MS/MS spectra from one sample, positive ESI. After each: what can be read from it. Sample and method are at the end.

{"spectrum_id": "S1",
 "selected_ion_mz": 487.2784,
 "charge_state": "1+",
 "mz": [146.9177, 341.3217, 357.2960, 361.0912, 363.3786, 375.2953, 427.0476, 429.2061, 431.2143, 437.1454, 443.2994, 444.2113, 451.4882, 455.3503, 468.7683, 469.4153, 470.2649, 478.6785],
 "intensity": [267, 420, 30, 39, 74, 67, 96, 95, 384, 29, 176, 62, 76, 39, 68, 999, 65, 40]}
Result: Tentative composition C23H45NaO7P+. This scan alone may not settle the call. Retention time: 554 s.

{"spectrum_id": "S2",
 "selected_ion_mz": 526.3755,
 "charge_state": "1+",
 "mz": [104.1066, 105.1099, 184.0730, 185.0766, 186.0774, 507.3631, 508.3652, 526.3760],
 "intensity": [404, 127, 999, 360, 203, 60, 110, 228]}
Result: The ion is C26H55NO7P+. Class: Glycerophospholipids. The selected precursor is its M+2 isotope peak. Estimated probability 0.97. Retention time: 540 s.

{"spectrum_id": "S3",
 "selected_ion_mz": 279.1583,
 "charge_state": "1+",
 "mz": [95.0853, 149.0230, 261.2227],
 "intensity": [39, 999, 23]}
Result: Tentatively Dibutyl phthalate, CCCCOC(=O)c1ccccc1C(=O)OCCCC or a related isomer (C16H22O4, [M+H]+). Class: Benzene and substituted derivatives. Estimated probability 0.52. Retention time: 550 s.
Ranked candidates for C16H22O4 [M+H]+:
  0.52 Dibutyl phthalate, CCCCOC(=O)c1ccccc1C(=O)OCCCC
  0.07 Diisobutyl phthalate, CC(C)COC(=O)c1ccccc1C(=O)OCC(C)C
  0.05 MEHP, CCCCC(CC)COC(=O)c1ccccc1C(=O)O
  0.36 something else
Assigned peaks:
  m/z 149.0230 C8H5O3+

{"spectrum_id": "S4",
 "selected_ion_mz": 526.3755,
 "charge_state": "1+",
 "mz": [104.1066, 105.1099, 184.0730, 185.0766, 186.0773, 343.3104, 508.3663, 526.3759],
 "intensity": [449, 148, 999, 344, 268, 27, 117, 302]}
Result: The ion is C26H55NO7P+. Class: Glycerophospholipids. The selected precursor is its M+2 isotope peak. Estimated probability 0.96. Retention time: 549 s.

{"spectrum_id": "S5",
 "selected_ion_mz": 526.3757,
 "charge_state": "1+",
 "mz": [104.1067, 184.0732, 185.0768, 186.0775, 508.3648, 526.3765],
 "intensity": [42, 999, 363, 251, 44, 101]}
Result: The ion is C26H55NO7P+. Class: Glycerophospholipids. The selected precursor is its M+2 isotope peak. Estimated probability 0.91. Retention time: 522 s.

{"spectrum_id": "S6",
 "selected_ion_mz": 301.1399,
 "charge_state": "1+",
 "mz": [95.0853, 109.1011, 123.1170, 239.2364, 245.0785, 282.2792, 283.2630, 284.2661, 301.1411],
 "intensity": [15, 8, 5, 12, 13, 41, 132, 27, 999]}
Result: Tentative composition C16H22NaO4+. Retention time: 525 s.

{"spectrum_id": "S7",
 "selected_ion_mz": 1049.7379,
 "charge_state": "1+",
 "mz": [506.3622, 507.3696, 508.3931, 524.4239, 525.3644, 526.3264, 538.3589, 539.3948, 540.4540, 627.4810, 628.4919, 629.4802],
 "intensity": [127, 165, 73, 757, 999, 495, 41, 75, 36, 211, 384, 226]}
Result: Tentative composition C52H109N2O14P2+. The selected precursor is its M+2 isotope peak. Retention time: 544 s.

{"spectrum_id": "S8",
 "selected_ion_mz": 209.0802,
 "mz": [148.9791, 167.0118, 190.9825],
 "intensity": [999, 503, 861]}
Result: Tentative composition C11H13O4+. Much of the strong signal is not assigned to this ion. Retention time: 524 s.

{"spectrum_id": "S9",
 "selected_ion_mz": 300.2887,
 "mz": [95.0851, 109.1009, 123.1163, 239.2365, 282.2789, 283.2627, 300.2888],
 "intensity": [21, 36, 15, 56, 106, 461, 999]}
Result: [M+H]+ of C18H37NO2; probably Palmitoylethanolamide, CCCCCCCCCCCCCCCC(=O)NCCO or a near isomer. Class: Organonitrogen compounds. Estimated probability 0.74. Retention time: 536 s.
Ranked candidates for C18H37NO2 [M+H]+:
  0.74 Palmitoylethanolamide, CCCCCCCCCCCCCCCC(=O)NCCO
  0.04 2-aminoethyl hexadecanoate, CCCCCCCCCCCCCCCC(=O)OCCN
  0.22 something else
Assigned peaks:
  m/z 95.0851 C7H11+
  m/z 109.1009 C8H13+
  m/z 239.2365 C16H31O+
  m/z 282.2789 C18H36NO+
  m/z 283.2627 C18H35O2+
  m/z 300.2888 C18H38NO2+ precursor

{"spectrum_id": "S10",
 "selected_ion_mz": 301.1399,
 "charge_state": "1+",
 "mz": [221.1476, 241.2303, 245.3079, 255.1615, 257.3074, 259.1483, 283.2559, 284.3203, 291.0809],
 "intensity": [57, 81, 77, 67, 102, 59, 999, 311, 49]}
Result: The ion is C16H22NaO4+. Another ion of the same compound would help confirm this. Retention time: 556 s.

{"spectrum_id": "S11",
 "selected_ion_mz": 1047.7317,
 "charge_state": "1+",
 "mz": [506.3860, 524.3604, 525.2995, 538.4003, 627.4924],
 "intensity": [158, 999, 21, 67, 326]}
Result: The ion is C52H109N2O14P2+. This scan alone may not settle the call. Much of the strong signal is not assigned to this ion. Retention time: 541 s.

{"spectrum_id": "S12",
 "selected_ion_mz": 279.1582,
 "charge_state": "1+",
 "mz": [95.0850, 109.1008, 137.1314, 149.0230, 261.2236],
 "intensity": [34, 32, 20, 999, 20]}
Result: Tentatively Dibutyl phthalate, CCCCOC(=O)c1ccccc1C(=O)OCCCC or a related isomer (C16H22O4, [M+H]+). Class: Benzene and substituted derivatives. Estimated probability 0.52. Retention time: 519 s.
Ranked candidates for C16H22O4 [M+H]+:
  0.52 Dibutyl phthalate, CCCCOC(=O)c1ccccc1C(=O)OCCCC
  0.07 Diisobutyl phthalate, CC(C)COC(=O)c1ccccc1C(=O)OCC(C)C
  0.05 MEHP, CCCCC(CC)COC(=O)c1ccccc1C(=O)O
  0.36 something else
Assigned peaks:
  m/z 149.0230 C8H5O3+

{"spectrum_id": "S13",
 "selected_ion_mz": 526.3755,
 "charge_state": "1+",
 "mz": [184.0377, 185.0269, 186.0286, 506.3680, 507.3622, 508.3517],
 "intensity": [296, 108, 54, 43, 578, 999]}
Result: Tentative composition C26H55NO7P+. The selected precursor is its M+2 isotope peak. Estimated probability 0.51. Retention time: 549 s.

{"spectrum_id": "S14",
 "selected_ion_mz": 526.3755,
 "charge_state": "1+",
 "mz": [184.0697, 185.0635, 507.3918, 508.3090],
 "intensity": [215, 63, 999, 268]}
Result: The ion is C26H55NO7P+. The selected precursor is its M+2 isotope peak. Retention time: 540 s.

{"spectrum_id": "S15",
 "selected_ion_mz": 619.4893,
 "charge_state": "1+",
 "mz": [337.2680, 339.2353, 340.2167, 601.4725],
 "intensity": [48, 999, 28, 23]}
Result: Tentative composition C36H68NaO6+. This scan alone may not settle the call. Much of the strong signal is not assigned to this ion. Retention time: 516 s.

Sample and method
Species: Homo sapiens
Acquired on: LTQ Velos ETD
Clinical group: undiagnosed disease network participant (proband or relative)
Method: LC-MS/MS lipidomics positive mode
Material: blood plasma
Study: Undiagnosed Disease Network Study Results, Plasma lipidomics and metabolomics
